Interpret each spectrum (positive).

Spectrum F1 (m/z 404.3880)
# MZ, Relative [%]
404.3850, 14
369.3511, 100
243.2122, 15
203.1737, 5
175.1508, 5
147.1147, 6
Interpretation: Precursor loses H2O + NH3 to 369.3511. Formula candidates: C27H50NO+ (30% of fragment height). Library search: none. Eluted at 359 s.

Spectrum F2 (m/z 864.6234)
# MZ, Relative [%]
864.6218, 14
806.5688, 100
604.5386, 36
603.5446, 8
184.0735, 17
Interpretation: Tentatively the lipid Hex2Cer 34:1;O2 (C46H87NO13, [M+H]+). What was isolated is the M+2 isotope of that ion. Eluted at 355 s.

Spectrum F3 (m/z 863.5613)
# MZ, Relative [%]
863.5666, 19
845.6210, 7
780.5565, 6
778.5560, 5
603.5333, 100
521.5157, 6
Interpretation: Ion formula probably C45H84O13P+. A better scan would help confirm this. Eluted at 355 s.
Fragment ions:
m/z 863.5666 precursor
m/z 603.5333 C39H71O4+

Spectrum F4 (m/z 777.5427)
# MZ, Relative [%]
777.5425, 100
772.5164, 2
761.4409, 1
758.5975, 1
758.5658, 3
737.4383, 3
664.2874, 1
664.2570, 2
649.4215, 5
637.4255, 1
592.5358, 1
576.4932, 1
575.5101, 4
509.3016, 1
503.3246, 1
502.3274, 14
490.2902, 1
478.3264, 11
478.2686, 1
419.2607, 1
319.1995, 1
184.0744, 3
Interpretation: Tentatively the lipid PS 34:2 (C40H74NO10P, [M+NH4]+). A better scan would help confirm this. Eluted at 375 s.
Fragment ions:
m/z 777.5425 precursor
m/z 509.3016 C23H46N2O8P+
m/z 184.0744 C5H15NO4P+

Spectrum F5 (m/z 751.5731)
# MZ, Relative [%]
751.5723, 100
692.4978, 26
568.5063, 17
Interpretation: Lipid SM 36:2;O2 (C41H81N2O6P, [M+Na]+); chains and positions are not fixed. Eluted at 360 s.
Fragment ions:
m/z 751.5723 precursor
m/z 692.4978 C38H72NNaO6P+ loss of C3H9N

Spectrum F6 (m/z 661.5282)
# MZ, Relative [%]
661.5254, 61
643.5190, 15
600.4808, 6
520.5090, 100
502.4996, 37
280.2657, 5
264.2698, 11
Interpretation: Probably PE-Cer 34:1;O2, C36H73N2O6P, as [M+H]+. Eluted at 354 s.
Fragment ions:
m/z 661.5254 precursor
m/z 643.5190 C36H72N2O5P+ loss of H2O
m/z 520.5090 C34H66NO2+ loss of C2H8NO4P
m/z 502.4996 C34H64NO+ loss of C2H10NO5P
m/z 280.2657 C18H34NO+
m/z 264.2698 C18H34N+

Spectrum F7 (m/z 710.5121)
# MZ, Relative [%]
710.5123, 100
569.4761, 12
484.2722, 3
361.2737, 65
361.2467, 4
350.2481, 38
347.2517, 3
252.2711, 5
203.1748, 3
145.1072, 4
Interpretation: Ion C40H73NO7P+, likely [M+H]+ of C40H72NO7P; structure open. Likely class: Glycerophospholipids. A better scan would help confirm this. Eluted at 379 s.
Fragment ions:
m/z 710.5123 precursor
m/z 361.2737 C23H37O3+

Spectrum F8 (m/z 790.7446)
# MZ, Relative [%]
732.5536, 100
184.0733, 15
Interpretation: Ion formula probably C54H96NO2+. Some main peaks are unassigned, so the spectrum may be mixed. Eluted at 360 s.

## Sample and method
Run type: pooled QC
Method: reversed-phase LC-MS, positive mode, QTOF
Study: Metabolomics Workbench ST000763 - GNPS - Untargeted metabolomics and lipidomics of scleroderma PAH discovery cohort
